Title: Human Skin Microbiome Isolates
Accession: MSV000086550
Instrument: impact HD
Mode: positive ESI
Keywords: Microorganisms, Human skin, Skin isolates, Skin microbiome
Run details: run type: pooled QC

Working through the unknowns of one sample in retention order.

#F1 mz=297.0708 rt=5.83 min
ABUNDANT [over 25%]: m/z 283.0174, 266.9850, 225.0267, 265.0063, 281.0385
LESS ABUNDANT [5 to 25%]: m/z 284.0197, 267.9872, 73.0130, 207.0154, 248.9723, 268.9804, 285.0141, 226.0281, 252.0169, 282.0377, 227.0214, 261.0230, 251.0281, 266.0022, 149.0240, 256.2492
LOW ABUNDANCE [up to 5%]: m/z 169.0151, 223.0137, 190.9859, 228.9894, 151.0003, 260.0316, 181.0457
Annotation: Reads as metal adduct ion.

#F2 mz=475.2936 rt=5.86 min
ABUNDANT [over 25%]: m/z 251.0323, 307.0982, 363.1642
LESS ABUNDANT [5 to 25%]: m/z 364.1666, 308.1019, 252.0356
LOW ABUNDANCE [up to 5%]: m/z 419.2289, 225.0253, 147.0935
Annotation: Ion formula probably C26H35N8O+. Another ion of the same compound would help confirm this. Much of the strong signal is not assigned to this ion.

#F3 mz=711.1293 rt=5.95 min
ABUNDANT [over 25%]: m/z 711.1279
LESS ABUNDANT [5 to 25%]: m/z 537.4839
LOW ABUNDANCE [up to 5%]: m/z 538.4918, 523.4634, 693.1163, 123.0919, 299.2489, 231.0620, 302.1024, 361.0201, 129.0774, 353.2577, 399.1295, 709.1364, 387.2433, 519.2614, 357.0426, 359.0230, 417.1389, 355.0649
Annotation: Neutral losses: H2O to 693.1163. Small ions: 123.0919 C7H11N2+. No confident formula. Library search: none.

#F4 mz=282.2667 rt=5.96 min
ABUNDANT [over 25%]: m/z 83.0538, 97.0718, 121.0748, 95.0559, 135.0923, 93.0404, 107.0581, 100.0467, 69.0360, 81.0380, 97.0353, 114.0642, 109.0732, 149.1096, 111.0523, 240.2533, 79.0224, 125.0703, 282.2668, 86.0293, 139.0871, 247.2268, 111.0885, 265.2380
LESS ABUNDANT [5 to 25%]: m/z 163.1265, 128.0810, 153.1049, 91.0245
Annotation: No confident formula. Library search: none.

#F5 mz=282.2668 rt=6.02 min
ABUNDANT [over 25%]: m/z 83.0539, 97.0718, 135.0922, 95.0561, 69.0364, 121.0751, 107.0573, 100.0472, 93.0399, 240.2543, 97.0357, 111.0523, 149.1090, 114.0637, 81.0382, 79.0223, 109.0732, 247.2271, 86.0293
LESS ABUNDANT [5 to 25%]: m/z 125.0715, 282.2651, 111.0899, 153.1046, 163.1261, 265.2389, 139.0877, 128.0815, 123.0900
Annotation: Neutral losses: NH3 to 265.2389. No confident formula. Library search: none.

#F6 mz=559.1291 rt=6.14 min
ABUNDANT [over 25%]: m/z 559.1286 [C26H25ClN6NaO3S+ (precursor)]
LESS ABUNDANT [5 to 25%]: m/z 357.0592 [C22H13O3S+], 301.0487
LOW ABUNDANCE [up to 5%]: m/z 223.0464 [C6H9ClN6Na+], 286.9939 [C10H5ClN4NaO3+], 225.0331, 299.0497, 227.0244, 300.0490, 284.9981, 355.0604, 358.0596, 224.0454, 356.0631, 285.9973 [C9H4ClN6NaO2+•], 226.0267, 373.0836, 266.9858, 302.0505, 283.0366, 281.0389, 73.0125, 361.0187 [C20H10ClN2OS+], 268.9827, 228.0263, 282.0389, 375.0715 [C22H16ClN2S+], 287.9931
Annotation: Ion formula probably C26H25ClN6NaO3S+. This scan alone may not settle the call.
Chance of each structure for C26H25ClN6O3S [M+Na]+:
N#CCCN(C1CCCC1)S(=O)(=O)c1ccc(Nc2ncc3c(n2)-c2ccc(Cl)cc2NC(=O)C3)cc1: 0.08
[C-]#[N+]CCN(C1CCCC1)S(=O)(=O)c1ccc(Nc2ncc3c(n2)-c2ccc(Cl)cc2NC(=O)C3)cc1: 0.03
something else: 0.89

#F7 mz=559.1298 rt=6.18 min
ABUNDANT [over 25%]: m/z 559.1292 [C26H25ClN6NaO3S+ (precursor)]
LESS ABUNDANT [5 to 25%]: m/z 357.0589 [C22H13O3S+], 223.0462 [C6H9ClN6Na+], 301.0479, 225.0313, 286.9950
LOW ABUNDANCE [up to 5%]: m/z 299.0506, 227.0243, 284.9971, 355.0603, 356.0613 [C18H15ClN3OS+], 224.0472, 300.0508, 358.0593, 285.9980, 226.0282, 283.0363, 268.9834, 281.0380, 73.0145, 302.0480, 266.9857, 207.0144, 359.0555 [C19H13ClN2NaO2+], 373.0919, 228.0253, 287.9940, 361.0181 [C18H11ClN2NaOS+]
Annotation: Ion formula probably C26H25ClN6NaO3S+. This scan alone may not settle the call.
Chance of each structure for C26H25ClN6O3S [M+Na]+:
N#CCCN(C1CCCC1)S(=O)(=O)c1ccc(Nc2ncc3c(n2)-c2ccc(Cl)cc2NC(=O)C3)cc1: 0.08
[C-]#[N+]CCN(C1CCCC1)S(=O)(=O)c1ccc(Nc2ncc3c(n2)-c2ccc(Cl)cc2NC(=O)C3)cc1: 0.03
something else: 0.89

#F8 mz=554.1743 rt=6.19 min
ABUNDANT [over 25%]: m/z 355.0609 [C15H11N6O3S+], 223.0467, 299.0499, 225.0266, 284.9972, 356.0615, 300.0503
LESS ABUNDANT [5 to 25%]: m/z 357.0587, 281.0381, 224.0476, 266.9860, 285.9975, 226.0274, 371.0927, 301.0485 [C14H10ClN4O2+], 207.0140, 73.0137, 286.9950, 359.0201, 303.0088, 227.0237, 282.0386, 372.0933, 373.0777 [C19H18ClN2O2S+], 167.0340
LOW ABUNDANCE [up to 5%]: m/z 267.9863, 91.0270, 268.9670
Annotation: Ion formula probably C26H29ClN7O3S+. Another ion of the same compound would help confirm this.

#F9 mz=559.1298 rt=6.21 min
ABUNDANT [over 25%]: m/z 559.1291 [C26H25ClN6NaO3S+ (precursor)]
LESS ABUNDANT [5 to 25%]: m/z 357.0588 [C22H13O3S+], 301.0476, 223.0467 [C6H9ClN6Na+], 225.0307, 286.9955, 299.0496
LOW ABUNDANCE [up to 5%]: m/z 227.0240, 356.0610, 284.9975, 355.0610, 300.0508, 224.0477, 226.0278, 358.0590, 285.9972, 268.9832, 283.0356, 302.0478, 73.0138, 287.9958, 281.0372, 207.0148, 266.9865, 373.0907, 282.0408, 359.0573, 361.0175 [C18H11ClN2NaOS+]
Annotation: Ion formula probably C26H25ClN6NaO3S+. This scan alone may not settle the call.
Chance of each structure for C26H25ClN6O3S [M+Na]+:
N#CCCN(C1CCCC1)S(=O)(=O)c1ccc(Nc2ncc3c(n2)-c2ccc(Cl)cc2NC(=O)C3)cc1: 0.08
[C-]#[N+]CCN(C1CCCC1)S(=O)(=O)c1ccc(Nc2ncc3c(n2)-c2ccc(Cl)cc2NC(=O)C3)cc1: 0.03
something else: 0.89

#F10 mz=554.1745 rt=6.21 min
ABUNDANT [over 25%]: m/z 355.0607 [C15H11N6O3S+], 223.0469, 299.0500, 225.0267, 284.9969, 356.0614, 300.0501
LESS ABUNDANT [5 to 25%]: m/z 224.0474, 281.0380, 357.0586, 285.9980, 266.9850, 226.0274, 301.0480 [C14H10ClN4O2+], 371.0934, 207.0145, 286.9954, 73.0141, 359.0201, 227.0222 [C9H8ClN2O3+], 303.0086, 282.0392, 267.9853, 372.0932 [C19H19ClN3OS+], 297.0708, 167.0339, 268.9688
LOW ABUNDANCE [up to 5%]: m/z 373.0746
Annotation: Ion formula probably C26H29ClN7O3S+. Another ion of the same compound would help confirm this.

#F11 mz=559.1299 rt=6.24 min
ABUNDANT [over 25%]: m/z 559.1295 [C26H25ClN6NaO3S+ (precursor)]
LESS ABUNDANT [5 to 25%]: m/z 357.0589 [C22H13O3S+], 301.0486, 225.0286, 223.0469, 286.9952, 299.0502
LOW ABUNDANCE [up to 5%]: m/z 227.0241, 300.0509, 284.9979, 355.0598, 224.0476, 358.0581, 226.0273, 356.0615 [C18H15ClN3OS+], 285.9976 [C9H4ClN6NaO2+•], 268.9823, 283.0366, 302.0495, 281.0389, 73.0140, 373.0912 [C15H17ClN5NaO3+•], 266.9863, 287.9958, 282.0393, 207.0142, 209.0117, 359.0586
Annotation: Ion formula probably C26H25ClN6NaO3S+. This scan alone may not settle the call.
Chance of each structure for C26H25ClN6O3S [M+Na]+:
N#CCCN(C1CCCC1)S(=O)(=O)c1ccc(Nc2ncc3c(n2)-c2ccc(Cl)cc2NC(=O)C3)cc1: 0.08
[C-]#[N+]CCN(C1CCCC1)S(=O)(=O)c1ccc(Nc2ncc3c(n2)-c2ccc(Cl)cc2NC(=O)C3)cc1: 0.03
something else: 0.89

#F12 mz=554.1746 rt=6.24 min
ABUNDANT [over 25%]: m/z 355.0608 [C15H11N6O3S+], 223.0469, 299.0499, 225.0269, 284.9970, 356.0613, 300.0511
LESS ABUNDANT [5 to 25%]: m/z 281.0382, 224.0477, 357.0587, 266.9852, 285.9976, 226.0272, 371.0921 [C16H15N6O3S+], 301.0483 [C14H10ClN4O2+], 207.0142, 73.0139, 286.9958, 359.0193, 227.0230 [C7H7N4O3S+], 282.0392, 303.0089, 167.0346, 358.0598
LOW ABUNDANCE [up to 5%]: m/z 372.0926, 267.9865, 149.0214, 297.0699
Annotation: Ion formula probably C26H29ClN7O3S+. Another ion of the same compound would help confirm this.

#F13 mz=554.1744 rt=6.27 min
ABUNDANT [over 25%]: m/z 355.0613 [C15H11N6O3S+], 299.0503 [C14H16ClO3S+], 223.0472, 225.0279 [C7H6ClN6O+], 284.9977, 356.0615 [C18H15ClN3OS+], 300.0521, 281.0375
LESS ABUNDANT [5 to 25%]: m/z 224.0477, 357.0635, 266.9865, 285.9966, 226.0272, 286.9965, 207.0148, 301.0482 [C14H10ClN4O2+], 73.0133, 167.0350, 371.0937, 227.0228, 267.9859, 268.9778 [C10H6ClN2O3S+], 359.0218, 303.0076, 149.0194 [C6H10ClS+], 283.0328, 358.0538 [C21H12NO3S+]
LOW ABUNDANCE [up to 5%]: m/z 297.0705
Annotation: Ion formula probably C26H29ClN7O3S+. Another ion of the same compound would help confirm this.

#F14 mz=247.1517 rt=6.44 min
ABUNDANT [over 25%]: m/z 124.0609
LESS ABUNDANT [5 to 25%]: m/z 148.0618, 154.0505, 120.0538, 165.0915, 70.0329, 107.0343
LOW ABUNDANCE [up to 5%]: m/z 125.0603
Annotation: No confident formula. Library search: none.

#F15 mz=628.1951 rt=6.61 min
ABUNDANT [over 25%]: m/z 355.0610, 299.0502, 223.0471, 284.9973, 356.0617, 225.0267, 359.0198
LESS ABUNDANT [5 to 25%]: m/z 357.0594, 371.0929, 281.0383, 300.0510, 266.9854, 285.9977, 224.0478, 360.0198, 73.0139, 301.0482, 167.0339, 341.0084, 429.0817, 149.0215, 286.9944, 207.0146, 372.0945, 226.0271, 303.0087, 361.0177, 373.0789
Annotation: Tentative formulas, best first: C31H35NO11P+, score 0.14. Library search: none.

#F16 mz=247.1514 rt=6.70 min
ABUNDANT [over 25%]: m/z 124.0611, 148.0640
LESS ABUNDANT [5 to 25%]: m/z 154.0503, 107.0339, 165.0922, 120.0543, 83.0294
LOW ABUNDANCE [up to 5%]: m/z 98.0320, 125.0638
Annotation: No confident formula. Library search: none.

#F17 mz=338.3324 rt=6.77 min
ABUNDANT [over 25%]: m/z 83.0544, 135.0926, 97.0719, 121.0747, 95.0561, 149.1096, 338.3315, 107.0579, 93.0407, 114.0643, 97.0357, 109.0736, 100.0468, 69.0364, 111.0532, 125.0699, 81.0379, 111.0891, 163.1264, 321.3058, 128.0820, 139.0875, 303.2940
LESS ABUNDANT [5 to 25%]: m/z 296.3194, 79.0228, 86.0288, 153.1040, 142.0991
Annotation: Neutral losses: NH3 to 321.3058, H2O + NH3 to 303.2940. Small ions: 128.0820 C5H10N3O+. No confident formula. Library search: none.

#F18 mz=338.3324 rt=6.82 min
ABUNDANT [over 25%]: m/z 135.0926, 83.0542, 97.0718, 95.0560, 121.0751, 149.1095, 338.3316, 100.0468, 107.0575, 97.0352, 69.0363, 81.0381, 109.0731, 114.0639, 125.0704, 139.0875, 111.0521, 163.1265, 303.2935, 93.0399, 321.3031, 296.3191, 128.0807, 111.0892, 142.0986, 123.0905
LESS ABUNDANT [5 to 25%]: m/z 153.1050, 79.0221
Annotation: Neutral losses: H2O + NH3 to 303.2935. No confident formula. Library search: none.

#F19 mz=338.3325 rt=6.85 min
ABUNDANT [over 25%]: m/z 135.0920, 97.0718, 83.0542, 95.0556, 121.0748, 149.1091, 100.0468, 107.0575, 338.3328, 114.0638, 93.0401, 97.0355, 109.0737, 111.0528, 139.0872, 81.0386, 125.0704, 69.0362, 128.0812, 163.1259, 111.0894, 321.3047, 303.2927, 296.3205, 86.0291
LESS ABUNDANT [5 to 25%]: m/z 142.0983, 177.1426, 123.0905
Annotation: Neutral losses: NH3 to 321.3047, C2H2O to 296.3205. Small ions: 135.0920 C8H11N2+. No confident formula. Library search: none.
